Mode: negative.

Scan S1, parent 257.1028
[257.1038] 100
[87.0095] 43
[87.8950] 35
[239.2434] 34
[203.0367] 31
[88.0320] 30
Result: Composition C12H17O6-; not identified further. A better scan would help confirm this. The spectrum may be mixed. tR 20.6 min. Energy setting: 30.

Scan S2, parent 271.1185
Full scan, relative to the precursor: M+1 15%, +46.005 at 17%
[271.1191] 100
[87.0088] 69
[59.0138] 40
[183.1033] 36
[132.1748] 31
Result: Tentative composition C13H19O6-. tR 20.6 min. Energy setting: 30.
Assigned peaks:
  59.0138 C2H3O2-
  87.0088 C3H3O3- (loss of C10H16O3)
  183.1033 C10H15O3- (loss of C3H4O3)
  271.1191 C13H19O6- (precursor)

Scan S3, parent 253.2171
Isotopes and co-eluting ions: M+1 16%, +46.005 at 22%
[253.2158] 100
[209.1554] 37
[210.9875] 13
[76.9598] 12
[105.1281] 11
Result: Ion C16H29O2-, likely [M-H]- of C16H30O2; structure open. tR 20.6 min. Energy setting: 30.

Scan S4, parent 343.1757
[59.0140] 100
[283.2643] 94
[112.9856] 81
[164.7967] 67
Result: Tentative composition C17H27O7-. Some main peaks are unassigned, so the spectrum may be mixed. The spectrum may be mixed. tR 20.6 min. Energy setting: 30.

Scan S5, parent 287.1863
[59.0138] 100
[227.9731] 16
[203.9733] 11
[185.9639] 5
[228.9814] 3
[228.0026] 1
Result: Tentative composition C15H27O5-. This ion alone may not settle the call. The spectrum may be mixed. tR 20.6 min. Energy setting: 30.
Assigned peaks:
  59.0138 C2H3O2-

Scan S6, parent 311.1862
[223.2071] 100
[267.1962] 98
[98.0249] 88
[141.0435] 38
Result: Tentative composition C17H27O5-. The spectrum may be mixed. tR 20.6 min. Energy setting: 30.
Chance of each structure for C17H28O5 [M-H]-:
  COC(C)(C)CCCC(C)CC=C(C(=O)O)C(C)=CC(=O)O (0.36)
  none of these (0.64)
Assigned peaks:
  223.2071 C15H27O- (loss of C2O4)
  267.1962 C16H27O3- (loss of CO2)

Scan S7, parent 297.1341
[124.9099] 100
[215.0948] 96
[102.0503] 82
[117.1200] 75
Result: Tentative composition C15H21O6-. A better scan would help confirm this. The spectrum may be mixed. tR 20.6 min. Energy setting: 30.

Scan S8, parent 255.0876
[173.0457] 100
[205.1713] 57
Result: Composition C12H15O6-; not identified further. A better scan would help confirm this. The spectrum may be mixed. tR 20.6 min. Energy setting: 30.
Assigned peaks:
  173.0457 C7H9O5- (loss of C5H6O)

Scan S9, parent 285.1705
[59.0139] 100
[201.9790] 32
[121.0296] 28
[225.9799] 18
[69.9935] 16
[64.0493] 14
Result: Tentative composition C15H25O5-. A better scan would help confirm this. The spectrum may be mixed. tR 20.6 min. Energy setting: 30.
Assigned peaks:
  59.0139 C2H3O2-
  121.0296 C7H5O2- (loss of C8H20O3)

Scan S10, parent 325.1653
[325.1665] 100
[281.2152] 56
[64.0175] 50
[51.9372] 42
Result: Tentative composition C17H25O6-. A better scan would help confirm this. The spectrum may be mixed. tR 20.6 min. Energy setting: 30.

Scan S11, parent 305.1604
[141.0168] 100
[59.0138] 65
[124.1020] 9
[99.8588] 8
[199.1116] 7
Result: Tentative composition C14H25O7-. A better scan would help confirm this. Some main peaks are unassigned, so the spectrum may be mixed. The spectrum may be mixed. tR 20.6 min. Energy setting: 30.

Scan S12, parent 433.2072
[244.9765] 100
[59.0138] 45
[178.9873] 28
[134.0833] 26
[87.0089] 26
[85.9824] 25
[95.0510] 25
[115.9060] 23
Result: Tentative composition C20H33O10-. This ion alone may not settle the call. Some main peaks are unassigned, so the spectrum may be mixed. The spectrum may be mixed. tR 20.6 min. Energy setting: 30.

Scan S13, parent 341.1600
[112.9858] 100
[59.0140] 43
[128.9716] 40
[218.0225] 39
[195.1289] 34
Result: Tentative composition C17H25O7-. This ion alone may not settle the call. Some main peaks are unassigned, so the spectrum may be mixed. The spectrum may be mixed. tR 20.6 min. Energy setting: 30.

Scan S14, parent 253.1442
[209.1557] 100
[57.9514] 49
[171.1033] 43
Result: Composition C14H21O4-; not identified further. A better scan would help confirm this. The spectrum may be mixed. tR 20.6 min. Energy setting: 30.

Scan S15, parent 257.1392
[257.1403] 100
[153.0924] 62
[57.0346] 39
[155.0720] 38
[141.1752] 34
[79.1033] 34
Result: Tentative composition C13H21O5-. The spectrum may be mixed. tR 20.6 min. Energy setting: 30.
Assigned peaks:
  57.0346 C3H5O-
  153.0924 C9H13O2- (loss of C4H8O3)
  155.0720 C8H11O3- (loss of C5H10O2)
  257.1403 C13H21O5- (precursor)

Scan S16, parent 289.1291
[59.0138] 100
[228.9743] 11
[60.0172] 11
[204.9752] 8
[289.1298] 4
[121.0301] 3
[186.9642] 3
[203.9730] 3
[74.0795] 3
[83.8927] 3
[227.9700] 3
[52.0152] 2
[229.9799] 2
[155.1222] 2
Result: Tentative composition C13H21O7-. This ion alone may not settle the call. The spectrum may be mixed. tR 20.7 min. Energy setting: 30.
Assigned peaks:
  59.0138 C2H3O2-
  289.1298 C13H21O7- (precursor)

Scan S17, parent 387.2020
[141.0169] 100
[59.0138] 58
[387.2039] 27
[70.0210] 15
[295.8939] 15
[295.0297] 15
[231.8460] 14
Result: Tentative composition C19H31O8-. This ion alone may not settle the call. Some main peaks are unassigned, so the spectrum may be mixed. The spectrum may be mixed. tR 20.7 min. Energy setting: 30.

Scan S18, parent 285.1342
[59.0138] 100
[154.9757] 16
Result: Composition C14H21O6-; not identified further. A better scan would help confirm this. The spectrum may be mixed. tR 20.7 min. Energy setting: 30.
Assigned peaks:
  59.0138 C2H3O2-

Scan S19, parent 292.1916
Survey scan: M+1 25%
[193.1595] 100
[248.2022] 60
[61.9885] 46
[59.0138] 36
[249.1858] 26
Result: Composition C17H26NO3-; not identified further. A better scan would help confirm this. tR 20.7 min. Energy setting: 30.
Assigned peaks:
  59.0138 C2H3O2-
  193.1595 C13H21O- (loss of C4H5NO2)
  248.2022 C16H26NO- (loss of CO2)
  249.1858 C16H25O2- (loss of HNCO)

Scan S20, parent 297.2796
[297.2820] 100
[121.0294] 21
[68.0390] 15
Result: Tentative composition C19H37O2-. A better scan would help confirm this. The spectrum may be mixed. tR 20.7 min. Energy setting: 30.

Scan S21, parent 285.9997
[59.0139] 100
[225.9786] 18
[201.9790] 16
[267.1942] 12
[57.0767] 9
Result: Candidate ion formulas, none certain: C6H10ClN3O6P- (score 0.22, explains 74%); C7H10Cl2N3O5- (score 0.17, explains 74%); C14H8NO2S2- (score 0.13, explains 74%). The spectrum may be mixed. tR 20.7 min. Energy setting: 30.

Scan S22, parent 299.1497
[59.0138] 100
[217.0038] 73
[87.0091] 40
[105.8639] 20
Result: Tentative composition C15H23O6-. A better scan would help confirm this. The spectrum may be mixed. tR 20.7 min. Energy setting: 30.
Assigned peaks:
  59.0138 C2H3O2-
  87.0091 C3H3O3-

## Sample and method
Organism: Caenorhabditis elegans
Instrument: Thermo Orbitrap ID-X Tribrid
Preparation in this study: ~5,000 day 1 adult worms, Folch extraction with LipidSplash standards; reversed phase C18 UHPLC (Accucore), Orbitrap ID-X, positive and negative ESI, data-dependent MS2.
Time: day 1 adult
Method: negative mode lipidomics, C18
Genotype: wild type
Material: whole worms (day 1 adults)
Medium: NGM plates with OP50, 51 mM NaCl
Title: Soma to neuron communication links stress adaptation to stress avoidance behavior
